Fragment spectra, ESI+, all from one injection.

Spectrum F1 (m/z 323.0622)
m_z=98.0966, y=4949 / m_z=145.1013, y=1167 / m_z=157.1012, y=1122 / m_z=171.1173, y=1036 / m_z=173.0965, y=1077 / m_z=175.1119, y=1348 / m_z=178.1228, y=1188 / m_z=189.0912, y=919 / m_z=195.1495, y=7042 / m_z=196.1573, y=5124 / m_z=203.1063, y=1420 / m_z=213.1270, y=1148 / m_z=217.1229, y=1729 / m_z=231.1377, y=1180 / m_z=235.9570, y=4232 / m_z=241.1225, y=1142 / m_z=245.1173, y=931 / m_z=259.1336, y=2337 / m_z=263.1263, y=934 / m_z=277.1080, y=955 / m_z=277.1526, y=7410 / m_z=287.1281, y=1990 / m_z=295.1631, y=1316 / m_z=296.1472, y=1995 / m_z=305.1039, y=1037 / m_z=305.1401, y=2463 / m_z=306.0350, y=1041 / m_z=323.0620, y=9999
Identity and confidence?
Precursor loses NH3 to 306.0350. Low-mass fragments fit 98.0966 C6H12N+. No confident formula. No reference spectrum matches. Elutes at 5.0 min.

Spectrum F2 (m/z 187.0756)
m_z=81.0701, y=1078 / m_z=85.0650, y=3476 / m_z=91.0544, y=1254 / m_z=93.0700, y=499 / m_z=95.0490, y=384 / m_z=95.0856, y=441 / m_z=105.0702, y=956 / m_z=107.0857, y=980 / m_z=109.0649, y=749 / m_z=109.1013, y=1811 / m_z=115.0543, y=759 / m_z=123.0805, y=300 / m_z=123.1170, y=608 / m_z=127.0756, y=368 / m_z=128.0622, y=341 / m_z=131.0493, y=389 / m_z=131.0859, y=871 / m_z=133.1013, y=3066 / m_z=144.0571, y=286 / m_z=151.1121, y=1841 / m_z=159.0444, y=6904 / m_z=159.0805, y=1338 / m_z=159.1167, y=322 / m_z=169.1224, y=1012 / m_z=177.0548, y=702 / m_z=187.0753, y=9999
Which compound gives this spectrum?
Composition C12H11O2+; not identified further. Elutes at 5.1 min.

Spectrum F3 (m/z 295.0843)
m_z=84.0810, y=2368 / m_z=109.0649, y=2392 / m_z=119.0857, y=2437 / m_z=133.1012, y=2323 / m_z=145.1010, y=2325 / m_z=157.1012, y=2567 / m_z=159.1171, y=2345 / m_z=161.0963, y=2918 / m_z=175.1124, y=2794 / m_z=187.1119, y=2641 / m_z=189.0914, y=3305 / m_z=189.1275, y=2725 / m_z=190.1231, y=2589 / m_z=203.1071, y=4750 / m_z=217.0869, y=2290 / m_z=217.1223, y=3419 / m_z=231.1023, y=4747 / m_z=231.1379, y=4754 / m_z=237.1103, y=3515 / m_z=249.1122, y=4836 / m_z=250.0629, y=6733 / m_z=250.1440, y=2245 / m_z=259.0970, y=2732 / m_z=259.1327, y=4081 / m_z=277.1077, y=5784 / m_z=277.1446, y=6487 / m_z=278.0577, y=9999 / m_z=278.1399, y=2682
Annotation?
Precursor loses NH3 to 278.0577, CH3NO to 250.0629. Low-mass fragments fit 159.1171 C12H15+, 157.1012 C12H13+, 145.1010 C11H13+, 133.1012 C10H13+, 119.0857 C9H11+, 109.0649 C7H9O+, 84.0810 C5H10N+. Often a marker: 84.0810 (lysine or pipecolate immonium); isomers are possible. No confident formula. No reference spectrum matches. Elutes at 5.2 min.

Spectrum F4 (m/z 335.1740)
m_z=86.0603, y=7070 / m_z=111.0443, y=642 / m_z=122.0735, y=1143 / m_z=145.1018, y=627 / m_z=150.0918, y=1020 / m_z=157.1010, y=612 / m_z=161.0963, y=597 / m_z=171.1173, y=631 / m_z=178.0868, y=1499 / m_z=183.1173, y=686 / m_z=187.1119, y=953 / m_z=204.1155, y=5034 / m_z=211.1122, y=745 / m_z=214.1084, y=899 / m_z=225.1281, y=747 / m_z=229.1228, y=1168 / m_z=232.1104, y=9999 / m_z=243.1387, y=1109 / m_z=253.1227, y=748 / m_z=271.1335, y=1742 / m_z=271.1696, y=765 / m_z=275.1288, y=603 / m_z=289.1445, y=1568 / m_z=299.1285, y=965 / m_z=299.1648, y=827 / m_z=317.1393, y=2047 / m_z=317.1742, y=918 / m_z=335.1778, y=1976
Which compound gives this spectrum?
Reads as calcium adduct ion (CaC12H29N3O5+). Elutes at 5.4 min.

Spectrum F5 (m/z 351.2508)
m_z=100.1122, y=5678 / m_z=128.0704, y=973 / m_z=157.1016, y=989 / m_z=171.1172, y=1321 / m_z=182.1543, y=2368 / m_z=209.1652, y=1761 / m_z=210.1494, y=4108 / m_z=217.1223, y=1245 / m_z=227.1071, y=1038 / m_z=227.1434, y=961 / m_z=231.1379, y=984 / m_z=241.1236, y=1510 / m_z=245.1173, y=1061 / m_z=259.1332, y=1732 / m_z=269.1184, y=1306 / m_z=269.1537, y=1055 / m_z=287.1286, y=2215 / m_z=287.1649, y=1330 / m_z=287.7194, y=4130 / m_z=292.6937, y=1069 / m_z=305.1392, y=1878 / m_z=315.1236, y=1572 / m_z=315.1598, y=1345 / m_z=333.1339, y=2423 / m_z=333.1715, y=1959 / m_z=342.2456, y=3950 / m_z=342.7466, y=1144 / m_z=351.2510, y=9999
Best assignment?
Low-mass fragments fit 128.0704 C6H10NO2+, 100.1122 C6H14N+. No confident formula. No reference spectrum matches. Elutes at 5.5 min.

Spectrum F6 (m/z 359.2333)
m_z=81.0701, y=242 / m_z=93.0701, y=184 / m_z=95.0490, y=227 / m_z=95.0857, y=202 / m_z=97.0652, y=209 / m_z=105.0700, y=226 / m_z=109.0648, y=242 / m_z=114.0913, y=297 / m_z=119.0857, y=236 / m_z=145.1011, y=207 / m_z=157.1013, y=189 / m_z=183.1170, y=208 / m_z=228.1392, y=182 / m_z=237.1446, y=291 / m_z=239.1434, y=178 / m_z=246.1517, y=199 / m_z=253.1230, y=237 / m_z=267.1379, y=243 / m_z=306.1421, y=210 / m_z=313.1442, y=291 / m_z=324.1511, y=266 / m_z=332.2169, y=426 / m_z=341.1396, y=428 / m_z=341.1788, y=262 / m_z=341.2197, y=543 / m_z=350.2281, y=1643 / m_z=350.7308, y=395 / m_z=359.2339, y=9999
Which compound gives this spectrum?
Low-mass fragments fit 157.1013 C12H13+, 145.1011 C11H13+, 119.0857 C9H11+, 114.0913 C6H12NO+, 109.0648 C7H9O+, 105.0700 C8H9+, 97.0652 C6H9O+, 95.0857 C7H11+, 95.0490 C6H7O+, 93.0701 C7H9+, 81.0701 C6H9+. No confident formula. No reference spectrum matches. Elutes at 5.5 min.

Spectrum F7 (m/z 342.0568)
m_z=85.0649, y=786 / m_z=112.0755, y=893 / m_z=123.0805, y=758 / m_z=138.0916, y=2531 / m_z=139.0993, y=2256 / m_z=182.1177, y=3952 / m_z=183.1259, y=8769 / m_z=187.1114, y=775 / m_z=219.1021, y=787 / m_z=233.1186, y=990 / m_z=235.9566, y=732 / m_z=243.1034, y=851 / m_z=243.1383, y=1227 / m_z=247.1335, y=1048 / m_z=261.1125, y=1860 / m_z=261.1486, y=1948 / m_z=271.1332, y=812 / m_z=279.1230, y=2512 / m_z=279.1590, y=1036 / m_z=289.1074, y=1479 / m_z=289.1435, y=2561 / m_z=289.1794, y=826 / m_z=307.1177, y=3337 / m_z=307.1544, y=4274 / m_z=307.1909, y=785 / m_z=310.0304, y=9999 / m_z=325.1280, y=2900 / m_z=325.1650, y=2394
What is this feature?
Precursor loses CH4O to 310.0304. Low-mass fragments fit 138.0916 C8H12NO+, 112.0755 C6H10NO+, 85.0649 C5H9O+. No confident formula. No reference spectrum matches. Elutes at 5.5 min.

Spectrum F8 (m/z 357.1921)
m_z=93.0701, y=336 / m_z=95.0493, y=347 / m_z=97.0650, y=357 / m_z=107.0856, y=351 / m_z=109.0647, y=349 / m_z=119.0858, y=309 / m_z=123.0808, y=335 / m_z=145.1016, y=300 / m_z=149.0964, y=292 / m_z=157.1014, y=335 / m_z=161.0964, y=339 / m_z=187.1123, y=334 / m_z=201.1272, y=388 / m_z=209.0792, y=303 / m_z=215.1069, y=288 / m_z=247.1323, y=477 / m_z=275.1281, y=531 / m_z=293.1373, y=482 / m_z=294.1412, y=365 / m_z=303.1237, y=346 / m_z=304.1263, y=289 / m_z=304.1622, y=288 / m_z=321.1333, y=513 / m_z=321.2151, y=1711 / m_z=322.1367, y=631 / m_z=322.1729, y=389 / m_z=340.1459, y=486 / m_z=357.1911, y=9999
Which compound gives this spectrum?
Precursor loses HCl to 321.2151. Low-mass fragments fit 157.1014 C12H13+, 149.0964 C10H13O+, 145.1016 C11H13+, 119.0858 C9H11+, 109.0647 C7H9O+, 107.0856 C8H11+, 97.0650 C6H9O+, 95.0493 C6H7O+, 93.0701 C7H9+. No confident formula. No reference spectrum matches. Elutes at 5.6 min.

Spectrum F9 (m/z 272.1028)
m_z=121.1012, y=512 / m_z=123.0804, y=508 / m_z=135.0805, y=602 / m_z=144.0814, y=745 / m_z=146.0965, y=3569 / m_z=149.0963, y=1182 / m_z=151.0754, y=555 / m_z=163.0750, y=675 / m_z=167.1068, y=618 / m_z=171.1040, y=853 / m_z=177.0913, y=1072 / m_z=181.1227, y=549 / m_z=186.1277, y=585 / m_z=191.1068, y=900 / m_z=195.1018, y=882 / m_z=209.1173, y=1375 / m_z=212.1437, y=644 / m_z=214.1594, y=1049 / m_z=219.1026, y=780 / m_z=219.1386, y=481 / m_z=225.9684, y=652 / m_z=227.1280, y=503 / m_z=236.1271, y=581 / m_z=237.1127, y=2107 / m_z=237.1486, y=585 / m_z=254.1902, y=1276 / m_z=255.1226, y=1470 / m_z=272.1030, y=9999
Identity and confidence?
Likely formula C11H20ClNO3 ([M+Na]+, ion C11H20ClNNaO3+). Class: Fatty Acyls. Another ion of the same compound would help confirm this. Elutes at 5.7 min.
Peak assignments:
- 272.1030 precursor
- 181.1227 C11H17O2+ (loss of H3ClNNaO)
- 167.1068 C10H15O2+
- 151.0754 C9H11O2+
- 149.0963 C10H13O+
- 146.0965 C10H12N+
- 135.0805 C9H11O+
- 121.1012 C9H13+

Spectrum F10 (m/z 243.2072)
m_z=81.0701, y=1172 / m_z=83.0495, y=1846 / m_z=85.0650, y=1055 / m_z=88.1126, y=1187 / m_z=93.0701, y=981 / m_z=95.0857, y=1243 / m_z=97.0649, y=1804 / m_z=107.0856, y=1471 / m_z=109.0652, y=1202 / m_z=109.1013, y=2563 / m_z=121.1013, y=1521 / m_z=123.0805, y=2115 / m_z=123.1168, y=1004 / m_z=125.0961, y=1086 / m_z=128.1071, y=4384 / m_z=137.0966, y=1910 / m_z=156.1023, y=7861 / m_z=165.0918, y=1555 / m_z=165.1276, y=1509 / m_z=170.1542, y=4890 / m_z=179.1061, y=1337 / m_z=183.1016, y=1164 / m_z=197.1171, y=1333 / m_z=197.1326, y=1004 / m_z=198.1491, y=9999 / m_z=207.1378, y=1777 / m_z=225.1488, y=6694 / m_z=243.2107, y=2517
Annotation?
Precursor loses C2H7N to 198.1491. Low-mass fragments fit 170.1542 C10H20NO+, 156.1023 C8H14NO2+, 128.1071 C7H14NO+, 125.0961 C8H13O+, 123.1168 C9H15+, 121.1013 C9H13+, 109.1013 C8H13+, 107.0856 C8H11+, 97.0649 C6H9O+, 95.0857 C7H11+, 93.0701 C7H9+, 88.1126 C5H14N+, 85.0650 C5H9O+, 83.0495 C5H7O+, 81.0701 C6H9+. No confident formula. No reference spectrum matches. Elutes at 5.8 min.

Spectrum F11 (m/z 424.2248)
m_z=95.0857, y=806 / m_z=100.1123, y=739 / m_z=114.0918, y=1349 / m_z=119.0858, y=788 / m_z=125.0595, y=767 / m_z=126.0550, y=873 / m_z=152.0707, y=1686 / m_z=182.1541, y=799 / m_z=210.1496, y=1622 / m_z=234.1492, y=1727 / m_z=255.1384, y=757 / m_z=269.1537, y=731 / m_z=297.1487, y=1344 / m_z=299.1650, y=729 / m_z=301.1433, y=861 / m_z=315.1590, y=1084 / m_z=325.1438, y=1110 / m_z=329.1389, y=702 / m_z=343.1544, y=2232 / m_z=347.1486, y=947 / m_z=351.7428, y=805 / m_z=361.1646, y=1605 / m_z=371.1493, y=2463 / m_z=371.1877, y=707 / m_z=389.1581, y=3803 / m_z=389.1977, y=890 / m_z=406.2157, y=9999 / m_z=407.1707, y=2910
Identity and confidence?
Low-mass fragments fit 152.0707 C8H10NO2+, 126.0550 C6H8NO2+, 125.0595 C7H9O2+, 119.0858 C9H11+, 114.0918 C6H12NO+, 100.1123 C6H14N+, 95.0857 C7H11+. No confident formula. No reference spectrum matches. Elutes at 5.8 min.

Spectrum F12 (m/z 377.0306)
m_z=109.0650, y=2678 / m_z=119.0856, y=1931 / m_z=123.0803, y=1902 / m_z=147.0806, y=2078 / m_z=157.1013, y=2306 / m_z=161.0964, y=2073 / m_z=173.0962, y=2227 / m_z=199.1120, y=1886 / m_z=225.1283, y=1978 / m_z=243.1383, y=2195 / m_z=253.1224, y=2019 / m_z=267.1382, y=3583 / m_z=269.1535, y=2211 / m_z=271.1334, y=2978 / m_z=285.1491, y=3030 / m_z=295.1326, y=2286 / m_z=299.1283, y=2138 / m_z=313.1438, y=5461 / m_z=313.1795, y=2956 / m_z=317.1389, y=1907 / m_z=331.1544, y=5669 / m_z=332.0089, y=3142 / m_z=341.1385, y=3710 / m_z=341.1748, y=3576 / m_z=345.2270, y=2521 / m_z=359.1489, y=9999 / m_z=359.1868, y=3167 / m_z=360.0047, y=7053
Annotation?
Precursor loses NH3 to 360.0047, CH3NO to 332.0089. Low-mass fragments fit 157.1013 C12H13+, 119.0856 C9H11+, 109.0650 C7H9O+. No confident formula. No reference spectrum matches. Elutes at 6.0 min.

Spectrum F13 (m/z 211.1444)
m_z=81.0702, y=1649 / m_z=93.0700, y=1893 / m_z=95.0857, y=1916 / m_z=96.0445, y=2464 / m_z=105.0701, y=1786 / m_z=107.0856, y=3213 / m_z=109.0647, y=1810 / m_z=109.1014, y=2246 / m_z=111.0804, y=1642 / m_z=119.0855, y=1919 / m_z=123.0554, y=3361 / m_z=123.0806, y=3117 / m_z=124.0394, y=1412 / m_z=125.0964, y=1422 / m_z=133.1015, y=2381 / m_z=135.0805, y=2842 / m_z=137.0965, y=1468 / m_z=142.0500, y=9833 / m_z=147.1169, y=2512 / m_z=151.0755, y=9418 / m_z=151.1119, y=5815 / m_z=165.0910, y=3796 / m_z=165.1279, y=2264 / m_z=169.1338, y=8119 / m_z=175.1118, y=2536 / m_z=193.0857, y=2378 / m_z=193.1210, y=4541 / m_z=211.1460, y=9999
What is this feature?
Precursor loses C2H2O to 169.1338. Low-mass fragments fit 169.1338 C9H17N2O+, 165.1279 C11H17O+, 151.1119 C10H15O+, 151.0755 C9H11O2+, 147.1169 C11H15+, 137.0965 C9H13O+, 135.0805 C9H11O+, 133.1015 C10H13+, 125.0964 C8H13O+, 124.0394 C6H6NO2+, 123.0554 C6H7N2O+, 119.0855 C9H11+, 111.0804 C7H11O+, 109.1014 C8H13+, 109.0647 C7H9O+, 107.0856 C8H11+, 105.0701 C8H9+, 96.0445 C5H6NO+, 95.0857 C7H11+, 93.0700 C7H9+, 81.0702 C6H9+. No confident formula. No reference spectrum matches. Elutes at 6.0 min.

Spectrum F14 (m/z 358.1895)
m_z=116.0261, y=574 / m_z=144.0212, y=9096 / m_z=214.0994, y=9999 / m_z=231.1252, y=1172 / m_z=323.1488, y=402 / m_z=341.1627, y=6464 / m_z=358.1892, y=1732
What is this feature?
Precursor loses NH3 to 341.1627. Candidate ion formulas, none certain: C16H29N3O4P+, score 0.30; C17H29ClN3O3+, score 0.22. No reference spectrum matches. Elutes at 6.1 min.

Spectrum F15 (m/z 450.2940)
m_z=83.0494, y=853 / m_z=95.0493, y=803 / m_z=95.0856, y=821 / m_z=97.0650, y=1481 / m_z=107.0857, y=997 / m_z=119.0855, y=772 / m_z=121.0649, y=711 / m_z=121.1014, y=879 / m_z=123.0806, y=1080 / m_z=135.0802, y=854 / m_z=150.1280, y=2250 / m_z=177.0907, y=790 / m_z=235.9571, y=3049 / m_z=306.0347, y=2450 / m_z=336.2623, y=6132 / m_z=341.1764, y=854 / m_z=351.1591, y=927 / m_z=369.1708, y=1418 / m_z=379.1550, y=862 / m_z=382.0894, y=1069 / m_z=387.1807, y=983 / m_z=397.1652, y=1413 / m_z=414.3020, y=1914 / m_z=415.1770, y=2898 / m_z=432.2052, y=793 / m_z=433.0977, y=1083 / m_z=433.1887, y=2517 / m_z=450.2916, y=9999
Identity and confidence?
Low-mass fragments fit 150.1280 C10H16N+, 135.0802 C9H11O+, 121.1014 C9H13+, 121.0649 C8H9O+, 119.0855 C9H11+, 107.0857 C8H11+, 97.0650 C6H9O+, 95.0856 C7H11+, 95.0493 C6H7O+, 83.0494 C5H7O+. No confident formula. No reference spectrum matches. Elutes at 6.2 min.

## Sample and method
Source given for the study: environmental samples
Mass spectrometer: Q Exactive
Run details: extract: PPL solid-phase extraction, methanol eluate; setting: dark incubation experiment; material: seawater dissolved organic matter extract
Project: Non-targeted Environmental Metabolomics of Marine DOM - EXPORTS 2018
